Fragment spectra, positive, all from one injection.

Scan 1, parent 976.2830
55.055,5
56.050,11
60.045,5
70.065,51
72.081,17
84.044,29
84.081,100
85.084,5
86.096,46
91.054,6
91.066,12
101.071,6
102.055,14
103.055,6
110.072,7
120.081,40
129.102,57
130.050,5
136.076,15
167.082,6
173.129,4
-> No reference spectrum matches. No confident formula. Fragments with one fitting formula: 167.082 C8H11N2O2+, 136.076 C8H10NO+, 129.102 C6H13N2O+, 120.081 C8H10N+, 103.055 C8H7+, 102.055 C4H8NO2+, 101.071 C4H9N2O+, 91.054 C7H7+, 86.096 C5H12N+, 84.081 C5H10N+, 84.044 C4H6NO+, 72.081 C4H10N+, 70.065 C4H8N+, 56.050 C3H6N+. Possible markers: 136.076 (tyrosine immonium), 120.081 (phenylalanine immonium), 86.096 (leucine or isoleucine immonium). Elutes at 5.1 min.

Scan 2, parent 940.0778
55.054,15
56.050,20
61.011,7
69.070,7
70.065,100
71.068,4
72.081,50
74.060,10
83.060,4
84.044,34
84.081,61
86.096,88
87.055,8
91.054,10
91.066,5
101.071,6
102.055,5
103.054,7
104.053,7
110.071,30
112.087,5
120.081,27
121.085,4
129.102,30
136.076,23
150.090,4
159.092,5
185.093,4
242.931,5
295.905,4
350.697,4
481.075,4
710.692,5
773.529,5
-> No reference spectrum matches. No confident formula. Fragments with one fitting formula: 159.092 C10H11N2+, 136.076 C8H10NO+, 129.102 C6H13N2O+, 120.081 C8H10N+, 110.071 C5H8N3+, 103.054 C8H7+, 101.071 C4H9N2O+, 91.054 C7H7+, 87.055 C3H7N2O+, 86.096 C5H12N+, 84.081 C5H10N+, 84.044 C4H6NO+, 74.060 C3H8NO+, 72.081 C4H10N+, 70.065 C4H8N+, 69.070 C5H9+, 56.050 C3H6N+, 55.054 C4H7+. Possible markers: 136.076 (tyrosine immonium), 120.081 (phenylalanine immonium), 110.071 (histidine immonium). Elutes at 5.1 min.

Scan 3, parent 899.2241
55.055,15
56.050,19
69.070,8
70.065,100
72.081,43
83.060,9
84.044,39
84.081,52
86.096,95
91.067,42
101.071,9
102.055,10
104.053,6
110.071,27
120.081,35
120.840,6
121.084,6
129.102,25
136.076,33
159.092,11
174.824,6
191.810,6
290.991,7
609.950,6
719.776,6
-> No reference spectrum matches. No confident formula. Fragments with one fitting formula: 136.076 C8H10NO+, 129.102 C6H13N2O+, 120.081 C8H10N+, 110.071 C5H8N3+, 102.055 C4H8NO2+, 101.071 C4H9N2O+, 86.096 C5H12N+, 84.081 C5H10N+, 84.044 C4H6NO+, 83.060 C4H7N2+, 72.081 C4H10N+, 70.065 C4H8N+, 69.070 C5H9+, 56.050 C3H6N+, 55.055 C4H7+. Possible markers: 136.076 (tyrosine immonium), 120.081 (phenylalanine immonium), 110.071 (histidine immonium). Elutes at 5.1 min.

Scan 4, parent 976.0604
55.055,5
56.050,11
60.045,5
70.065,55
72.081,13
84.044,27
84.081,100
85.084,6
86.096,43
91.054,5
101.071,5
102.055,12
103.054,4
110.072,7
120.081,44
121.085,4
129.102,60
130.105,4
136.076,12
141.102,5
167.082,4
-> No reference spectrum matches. No confident formula. Fragments with one fitting formula: 136.076 C8H10NO+, 129.102 C6H13N2O+, 120.081 C8H10N+, 102.055 C4H8NO2+, 86.096 C5H12N+, 84.081 C5H10N+, 84.044 C4H6NO+, 72.081 C4H10N+, 70.065 C4H8N+, 60.045 C2H6NO+, 56.050 C3H6N+. Possible markers: 120.081 (phenylalanine immonium), 86.096 (leucine or isoleucine immonium), 84.081 (lysine or pipecolate immonium). Elutes at 5.1 min.

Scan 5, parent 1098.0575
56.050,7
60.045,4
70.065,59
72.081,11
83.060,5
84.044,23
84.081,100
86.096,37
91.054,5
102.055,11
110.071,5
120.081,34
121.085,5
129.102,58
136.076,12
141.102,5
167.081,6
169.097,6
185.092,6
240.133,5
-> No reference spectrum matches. No confident formula. Fragments with one fitting formula: 169.097 C8H13N2O2+, 167.081 C8H11N2O2+, 141.102 C7H13N2O+, 136.076 C8H10NO+, 129.102 C6H13N2O+, 120.081 C8H10N+, 102.055 C4H8NO2+, 91.054 C7H7+, 86.096 C5H12N+, 84.081 C5H10N+, 84.044 C4H6NO+, 83.060 C4H7N2+, 72.081 C4H10N+, 70.065 C4H8N+, 56.050 C3H6N+. Possible markers: 120.081 (phenylalanine immonium), 86.096 (leucine or isoleucine immonium), 84.081 (lysine or pipecolate immonium). Elutes at 5.1 min.

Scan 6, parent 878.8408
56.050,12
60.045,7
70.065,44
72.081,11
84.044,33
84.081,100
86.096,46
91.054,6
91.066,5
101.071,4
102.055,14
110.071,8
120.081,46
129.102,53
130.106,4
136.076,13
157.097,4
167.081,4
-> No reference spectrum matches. No confident formula. Fragments with one fitting formula: 136.076 C8H10NO+, 129.102 C6H13N2O+, 120.081 C8H10N+, 110.071 C5H8N3+, 102.055 C4H8NO2+, 91.054 C7H7+, 86.096 C5H12N+, 84.081 C5H10N+, 84.044 C4H6NO+, 72.081 C4H10N+, 70.065 C4H8N+, 60.045 C2H6NO+, 56.050 C3H6N+. Possible markers: 120.081 (phenylalanine immonium), 86.096 (leucine or isoleucine immonium), 84.081 (lysine or pipecolate immonium). Elutes at 5.1 min.

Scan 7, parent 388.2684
55.054,70 C4H7+
59.049,9 C3H7O+
67.054,14 C5H7+
69.070,10 C5H9+
71.085,15 C5H11+
79.054,15 C6H7+
81.033,7 C5H5O+
81.070,10 C6H9+
83.049,63 C5H7O+
91.054,26 C7H7+
93.070,21 C7H9+
99.081,9 C6H11O+
101.060,100 C5H9O2+
105.070,14 C8H9+
111.044,70 C6H7O2+
117.070,14 C9H9+
119.085,20 C9H11+
121.065,12 C8H9O+
129.055,43 C6H9O3+
129.069,8 C10H9+
131.086,10 C10H11+
133.101,8 C10H13+
143.086,8 C11H11+
147.065,19 C6H11O4+
147.080,9 C10H11O+
157.101,13 C12H13+
173.132,14 C13H17+
181.086,30 C10H13O3+
185.096,7 C13H13O+
189.164,24 C14H21+
191.143,9 C13H19O+
211.095,9
299.200,13 C20H27O2+ (H11NO4 lost)
317.211,84 C20H29O3+ (H9NO3 lost)
335.221,50 C20H31O4+ (2 H2O + NH3 lost)
353.231,75 C20H33O5+ (H2O + NH3 lost)
-> [M+NH4]+ of C20H34O6; best candidate, uncertain: 6-keto-PGF1a, CCCCCC(O)C=CC1C(O)CC(O)C1CC(=O)CCCCC(=O)O. Likely class: Fatty Acyls. Elutes at 5.1 min.
Structure candidates for C20H34O6 [M+NH4]+, most likely first: 6-keto-PGF1a, CCCCCC(O)C=CC1C(O)CC(O)C1CC(=O)CCCCC(=O)O 61% | CCCCCC(O)C=CC1C(O)CC2OC(C(O)CCCC(=O)O)CC21 5% | CCCCCC=CCC(O)C=CC(O)C1CC(O)C(CCCC(=O)O)O1 4% | something else 30%

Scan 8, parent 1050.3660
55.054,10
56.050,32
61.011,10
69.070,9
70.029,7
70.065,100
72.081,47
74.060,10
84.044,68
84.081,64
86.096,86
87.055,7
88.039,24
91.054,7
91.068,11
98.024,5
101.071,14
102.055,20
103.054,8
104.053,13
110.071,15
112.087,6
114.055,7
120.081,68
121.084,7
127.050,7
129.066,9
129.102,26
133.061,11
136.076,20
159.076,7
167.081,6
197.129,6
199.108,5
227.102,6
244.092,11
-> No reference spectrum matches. No confident formula. Fragments with one fitting formula: 167.081 C8H11N2O2+, 159.076 C6H11N2O3+, 136.076 C8H10NO+, 129.102 C6H13N2O+, 129.066 C5H9N2O2+, 127.050 C5H7N2O2+, 120.081 C8H10N+, 114.055 C5H8NO2+, 112.087 C5H10N3+, 110.071 C5H8N3+, 103.054 C8H7+, 102.055 C4H8NO2+, 101.071 C4H9N2O+, 98.024 C4H4NO2+, 91.054 C7H7+, 88.039 C3H6NO2+, 87.055 C3H7N2O+, 86.096 C5H12N+, 84.081 C5H10N+, 84.044 C4H6NO+, 74.060 C3H8NO+, 72.081 C4H10N+, 70.065 C4H8N+, 70.029 C3H4NO+, 69.070 C5H9+, 56.050 C3H6N+, 55.054 C4H7+. Possible markers: 136.076 (tyrosine immonium), 120.081 (phenylalanine immonium), 110.071 (histidine immonium). Elutes at 5.1 min.

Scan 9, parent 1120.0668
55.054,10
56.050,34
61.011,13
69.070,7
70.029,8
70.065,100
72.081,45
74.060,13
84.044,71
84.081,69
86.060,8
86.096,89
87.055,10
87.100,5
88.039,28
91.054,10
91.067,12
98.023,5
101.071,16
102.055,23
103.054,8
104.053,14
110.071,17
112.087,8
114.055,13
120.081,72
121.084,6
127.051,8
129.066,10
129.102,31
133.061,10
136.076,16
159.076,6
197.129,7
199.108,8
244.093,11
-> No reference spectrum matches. No confident formula. Fragments with one fitting formula: 159.076 C6H11N2O3+, 136.076 C8H10NO+, 129.102 C6H13N2O+, 129.066 C5H9N2O2+, 127.051 C5H7N2O2+, 120.081 C8H10N+, 114.055 C5H8NO2+, 112.087 C5H10N3+, 110.071 C5H8N3+, 103.054 C8H7+, 102.055 C4H8NO2+, 101.071 C4H9N2O+, 98.023 C4H4NO2+, 91.054 C7H7+, 88.039 C3H6NO2+, 87.055 C3H7N2O+, 86.096 C5H12N+, 86.060 C4H8NO+, 84.081 C5H10N+, 84.044 C4H6NO+, 74.060 C3H8NO+, 72.081 C4H10N+, 70.065 C4H8N+, 70.029 C3H4NO+, 69.070 C5H9+, 56.050 C3H6N+, 55.054 C4H7+. Possible markers: 136.076 (tyrosine immonium), 120.081 (phenylalanine immonium), 110.071 (histidine immonium). Elutes at 5.1 min.

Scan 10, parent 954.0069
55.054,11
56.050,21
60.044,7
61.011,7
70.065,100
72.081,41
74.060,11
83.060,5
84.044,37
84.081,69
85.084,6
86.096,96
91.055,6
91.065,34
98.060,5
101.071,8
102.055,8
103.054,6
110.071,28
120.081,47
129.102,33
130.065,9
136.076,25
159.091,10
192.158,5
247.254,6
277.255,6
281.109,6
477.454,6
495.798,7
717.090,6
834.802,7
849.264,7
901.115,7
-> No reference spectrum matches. No confident formula. Fragments with one fitting formula: 159.091 C10H11N2+, 136.076 C8H10NO+, 130.065 C9H8N+, 120.081 C8H10N+, 110.071 C5H8N3+, 103.054 C8H7+, 102.055 C4H8NO2+, 101.071 C4H9N2O+, 98.060 C5H8NO+, 91.055 C7H7+, 86.096 C5H12N+, 84.081 C5H10N+, 84.044 C4H6NO+, 83.060 C4H7N2+, 74.060 C3H8NO+, 72.081 C4H10N+, 70.065 C4H8N+, 60.044 C2H6NO+, 56.050 C3H6N+, 55.054 C4H7+. Possible markers: 136.076 (tyrosine immonium), 120.081 (phenylalanine immonium), 110.071 (histidine immonium). Elutes at 5.1 min.

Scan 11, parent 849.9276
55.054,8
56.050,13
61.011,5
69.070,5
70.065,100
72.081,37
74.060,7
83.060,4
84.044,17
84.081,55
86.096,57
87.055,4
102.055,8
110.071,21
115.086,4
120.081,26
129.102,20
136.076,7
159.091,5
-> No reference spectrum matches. No confident formula. Fragments with one fitting formula: 136.076 C8H10NO+, 129.102 C6H13N2O+, 120.081 C8H10N+, 110.071 C5H8N3+, 102.055 C4H8NO2+, 86.096 C5H12N+, 84.081 C5H10N+, 84.044 C4H6NO+, 74.060 C3H8NO+, 72.081 C4H10N+, 70.065 C4H8N+, 56.050 C3H6N+, 55.054 C4H7+. Possible markers: 120.081 (phenylalanine immonium), 110.071 (histidine immonium), 86.096 (leucine or isoleucine immonium). Elutes at 5.2 min.

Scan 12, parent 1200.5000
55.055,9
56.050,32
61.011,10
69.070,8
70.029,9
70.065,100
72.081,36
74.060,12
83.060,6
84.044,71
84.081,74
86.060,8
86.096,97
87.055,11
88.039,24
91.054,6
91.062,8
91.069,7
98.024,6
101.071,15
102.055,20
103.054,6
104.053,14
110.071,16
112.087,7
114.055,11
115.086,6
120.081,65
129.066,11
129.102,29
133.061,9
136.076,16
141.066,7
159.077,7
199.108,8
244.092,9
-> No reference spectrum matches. No confident formula. Fragments with one fitting formula: 159.077 C6H11N2O3+, 141.066 C6H9N2O2+, 136.076 C8H10NO+, 129.102 C6H13N2O+, 129.066 C5H9N2O2+, 120.081 C8H10N+, 115.086 C5H11N2O+, 114.055 C5H8NO2+, 112.087 C5H10N3+, 110.071 C5H8N3+, 103.054 C8H7+, 102.055 C4H8NO2+, 101.071 C4H9N2O+, 98.024 C4H4NO2+, 91.054 C7H7+, 88.039 C3H6NO2+, 87.055 C3H7N2O+, 86.096 C5H12N+, 86.060 C4H8NO+, 84.081 C5H10N+, 84.044 C4H6NO+, 83.060 C4H7N2+, 74.060 C3H8NO+, 72.081 C4H10N+, 70.065 C4H8N+, 70.029 C3H4NO+, 69.070 C5H9+, 56.050 C3H6N+, 55.055 C4H7+. Possible markers: 136.076 (tyrosine immonium), 120.081 (phenylalanine immonium), 110.071 (histidine immonium). Elutes at 5.2 min.

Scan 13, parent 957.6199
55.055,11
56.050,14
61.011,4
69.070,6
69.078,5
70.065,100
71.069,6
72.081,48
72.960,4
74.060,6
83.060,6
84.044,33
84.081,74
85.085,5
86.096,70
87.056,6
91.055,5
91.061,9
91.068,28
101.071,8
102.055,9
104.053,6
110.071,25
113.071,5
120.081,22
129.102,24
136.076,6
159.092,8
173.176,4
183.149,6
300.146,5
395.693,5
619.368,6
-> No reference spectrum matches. No confident formula. Fragments with one fitting formula: 159.092 C10H11N2+, 136.076 C8H10NO+, 129.102 C6H13N2O+, 120.081 C8H10N+, 113.071 C5H9N2O+, 110.071 C5H8N3+, 102.055 C4H8NO2+, 101.071 C4H9N2O+, 87.056 C3H7N2O+, 86.096 C5H12N+, 84.081 C5H10N+, 84.044 C4H6NO+, 83.060 C4H7N2+, 74.060 C3H8NO+, 72.081 C4H10N+, 70.065 C4H8N+, 69.070 C5H9+, 56.050 C3H6N+, 55.055 C4H7+. Possible markers: 120.081 (phenylalanine immonium), 110.071 (histidine immonium), 86.096 (leucine or isoleucine immonium). Elutes at 5.2 min.

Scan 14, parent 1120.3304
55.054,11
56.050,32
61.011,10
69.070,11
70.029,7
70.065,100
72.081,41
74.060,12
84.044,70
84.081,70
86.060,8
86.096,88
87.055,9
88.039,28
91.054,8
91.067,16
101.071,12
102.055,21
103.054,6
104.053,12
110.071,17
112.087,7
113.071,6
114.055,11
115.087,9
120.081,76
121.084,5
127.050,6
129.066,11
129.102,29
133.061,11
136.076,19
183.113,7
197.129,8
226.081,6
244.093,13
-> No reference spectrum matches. No confident formula. Fragments with one fitting formula: 136.076 C8H10NO+, 129.102 C6H13N2O+, 129.066 C5H9N2O2+, 127.050 C5H7N2O2+, 120.081 C8H10N+, 115.087 C5H11N2O+, 114.055 C5H8NO2+, 113.071 C5H9N2O+, 112.087 C5H10N3+, 110.071 C5H8N3+, 103.054 C8H7+, 102.055 C4H8NO2+, 101.071 C4H9N2O+, 91.054 C7H7+, 88.039 C3H6NO2+, 87.055 C3H7N2O+, 86.096 C5H12N+, 86.060 C4H8NO+, 84.081 C5H10N+, 84.044 C4H6NO+, 74.060 C3H8NO+, 72.081 C4H10N+, 70.065 C4H8N+, 70.029 C3H4NO+, 69.070 C5H9+, 56.050 C3H6N+, 55.054 C4H7+. Possible markers: 136.076 (tyrosine immonium), 120.081 (phenylalanine immonium), 110.071 (histidine immonium). Elutes at 5.2 min.

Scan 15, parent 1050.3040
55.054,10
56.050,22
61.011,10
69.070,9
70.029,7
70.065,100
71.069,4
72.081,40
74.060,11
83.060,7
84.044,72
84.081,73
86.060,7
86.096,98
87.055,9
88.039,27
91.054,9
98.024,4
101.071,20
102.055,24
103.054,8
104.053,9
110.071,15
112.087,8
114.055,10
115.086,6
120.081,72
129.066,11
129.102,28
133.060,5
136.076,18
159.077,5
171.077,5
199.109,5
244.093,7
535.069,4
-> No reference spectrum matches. No confident formula. Fragments with one fitting formula: 136.076 C8H10NO+, 129.102 C6H13N2O+, 129.066 C5H9N2O2+, 120.081 C8H10N+, 115.086 C5H11N2O+, 114.055 C5H8NO2+, 112.087 C5H10N3+, 110.071 C5H8N3+, 103.054 C8H7+, 102.055 C4H8NO2+, 101.071 C4H9N2O+, 91.054 C7H7+, 88.039 C3H6NO2+, 87.055 C3H7N2O+, 86.096 C5H12N+, 86.060 C4H8NO+, 84.081 C5H10N+, 84.044 C4H6NO+, 83.060 C4H7N2+, 74.060 C3H8NO+, 72.081 C4H10N+, 70.065 C4H8N+, 70.029 C3H4NO+, 69.070 C5H9+, 56.050 C3H6N+, 55.054 C4H7+. Possible markers: 136.076 (tyrosine immonium), 120.081 (phenylalanine immonium), 110.071 (histidine immonium). Elutes at 5.2 min.

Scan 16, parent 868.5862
55.054,12 C4H7+
56.050,15 C3H6N+
61.011,5
69.070,7 C5H9+
70.065,100 C4H8N+
71.069,6
72.081,39 C4H10N+
74.060,7 C3H8NO+
83.060,4 C4H7N2+
84.044,21 C4H6NO+
84.081,51 C5H10N+
86.096,56 C5H12N+
91.054,5 C7H7+
91.067,13
101.071,6 C4H9N2O+
102.055,8 C4H8NO2+
104.053,6
110.071,28 C5H8N3+
113.071,4 C5H9N2O+
120.081,29 C8H10N+
129.102,24 C6H13N2O+
136.076,10 C8H10NO+
-> Best ion formula, uncertain: C46H82N3O12+. Another ion of the same compound would help confirm this. Elutes at 5.2 min.

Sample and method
Organism or sample type: Mus musculus
Acquired on: Q Exactive
Study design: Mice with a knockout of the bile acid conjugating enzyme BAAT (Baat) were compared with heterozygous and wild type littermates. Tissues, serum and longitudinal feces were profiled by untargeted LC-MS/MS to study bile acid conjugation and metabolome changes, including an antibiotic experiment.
This injection: genotype: Baat knockout; material: cecum; extract: 70% methanol
Study: BAAT knockout mouse metabolome
Accession: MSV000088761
